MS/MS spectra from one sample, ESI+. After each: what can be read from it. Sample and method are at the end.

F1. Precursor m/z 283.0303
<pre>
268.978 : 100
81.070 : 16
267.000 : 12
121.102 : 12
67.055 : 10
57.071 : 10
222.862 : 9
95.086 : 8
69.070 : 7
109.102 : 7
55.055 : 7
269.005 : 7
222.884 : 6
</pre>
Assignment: Low-mass fragments fit 81.070 C6H9+, 69.070 C5H9+, 67.055 C5H7+, 57.071 C4H9+. Formula: undetermined. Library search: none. Observed at 11.1 min.

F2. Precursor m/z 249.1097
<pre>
231.138 : 100
179.070 : 61 C10H11O3+ (loss of C2H7NaO)
249.110 : 38 C12H18NaO4+ precursor
121.101 : 25 C9H13+
95.086 : 14 C7H11+
113.024 : 12 C5H5O3+
81.070 : 12 C6H9+
123.080 : 11 C8H11O+
137.132 : 10 C10H17+
175.075 : 10 C11H11O2+ (loss of CH7NaO2)
193.086 : 8 C11H13O3+ (loss of CH5NaO)
219.931 : 8
69.070 : 7 C5H9+
213.128 : 7
</pre>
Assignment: Likely formula C12H18O4 ([M+Na]+, ion C12H18NaO4+). A better scan would help confirm this. Confidence 0.84. Observed at 11.1 min.

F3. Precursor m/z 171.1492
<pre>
89.071 : 100 C3H9N2O+ (loss of C6H10)
171.149 : 93 C9H19N2O+ precursor
72.045 : 92 C3H6NO+ (loss of C6H13N)
83.086 : 28 C6H11+ (loss of C3H8N2O)
73.029 : 20
148.977 : 11
55.055 : 10 C4H7+
69.070 : 8 C5H9+
156.093 : 2
130.966 : 2
109.101 : 2
125.962 : 2
93.070 : 2
135.117 : 1
</pre>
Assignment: Likely formula C9H18N2O ([M+H]+, ion C9H19N2O+). Confidence 0.89. Observed at 11.2 min.
Candidates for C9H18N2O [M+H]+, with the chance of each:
3-Cyclohexyl-1,1-dimethylurea, CN(C)C(=O)NC1CCCCC1, p=0.28
something else, p=0.72

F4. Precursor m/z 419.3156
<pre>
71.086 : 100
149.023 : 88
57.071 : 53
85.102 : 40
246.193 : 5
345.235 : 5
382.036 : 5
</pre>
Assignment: Low-mass fragments fit 149.023 C8H5O3+, 85.102 C6H13+, 71.086 C5H11+. Formula: undetermined. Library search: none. Observed at 11.2 min.

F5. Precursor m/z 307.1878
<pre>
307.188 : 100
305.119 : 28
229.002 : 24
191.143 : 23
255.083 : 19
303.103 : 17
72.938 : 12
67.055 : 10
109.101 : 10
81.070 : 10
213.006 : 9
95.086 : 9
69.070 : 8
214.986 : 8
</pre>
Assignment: Low-mass fragments fit 109.101 C8H13+, 95.086 C7H11+, 81.070 C6H9+, 69.070 C5H9+, 67.055 C5H7+. Formula: undetermined. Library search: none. Observed at 11.2 min.

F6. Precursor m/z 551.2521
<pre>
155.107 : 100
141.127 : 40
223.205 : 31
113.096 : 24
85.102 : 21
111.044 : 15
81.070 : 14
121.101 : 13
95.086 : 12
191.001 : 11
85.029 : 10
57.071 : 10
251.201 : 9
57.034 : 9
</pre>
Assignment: Low-mass fragments fit 155.107 C9H15O2+, 141.127 C9H17O+, 121.101 C9H13+, 113.096 C7H13O+, 111.044 C6H7O2+, 95.086 C7H11+, 85.102 C6H13+, 85.029 C4H5O2+, 81.070 C6H9+, 57.034 C3H5O+. Formula: undetermined. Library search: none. Observed at 11.2 min.

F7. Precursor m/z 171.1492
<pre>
89.071 : 100 C3H9N2O+ (loss of C6H10)
72.045 : 85 C3H6NO+ (loss of C6H13N)
171.149 : 82 C9H19N2O+ precursor
83.086 : 26 C6H11+ (loss of C3H8N2O)
55.055 : 13 C4H7+
148.977 : 6
73.029 : 6
69.070 : 5 C5H9+
97.102 : 4
130.967 : 4
81.070 : 2
107.086 : 2
156.094 : 2
95.086 : 2
</pre>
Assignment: Likely formula C9H18N2O ([M+H]+, ion C9H19N2O+). Confidence 0.89. Observed at 11.3 min.
Candidates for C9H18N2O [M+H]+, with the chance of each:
3-Cyclohexyl-1,1-dimethylurea, CN(C)C(=O)NC1CCCCC1, p=0.28
something else, p=0.72

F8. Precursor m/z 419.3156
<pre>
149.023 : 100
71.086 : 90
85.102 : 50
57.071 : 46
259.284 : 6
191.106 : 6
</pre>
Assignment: Low-mass fragments fit 85.102 C6H13+, 71.086 C5H11+. Formula: undetermined. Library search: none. Observed at 11.3 min.

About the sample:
Organism or sample type: Synechococcus elongatus PCC 6301
MS platform: Q Exactive HF
Preparation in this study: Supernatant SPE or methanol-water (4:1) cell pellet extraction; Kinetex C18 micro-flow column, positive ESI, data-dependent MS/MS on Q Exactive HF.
Material: culture supernatant (SPE)
Extract: solid-phase extraction of supernatant
Method: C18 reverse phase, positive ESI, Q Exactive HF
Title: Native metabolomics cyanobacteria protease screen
